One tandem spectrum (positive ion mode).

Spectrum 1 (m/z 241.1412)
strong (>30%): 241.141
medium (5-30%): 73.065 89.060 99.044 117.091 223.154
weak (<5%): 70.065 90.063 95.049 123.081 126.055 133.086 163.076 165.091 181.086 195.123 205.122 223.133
Small ions: 89.060 C4H9O2+, 73.065 C4H9O+, 70.065 C4H8N+. Formula: undetermined. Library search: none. Observed at 1.8 min.

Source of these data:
Sample origin: Homo sapiens
Instrument: Q Exactive
Time: day 6
Material: feces
Method: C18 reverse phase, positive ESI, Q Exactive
Extract: ethanol-water (9:1)
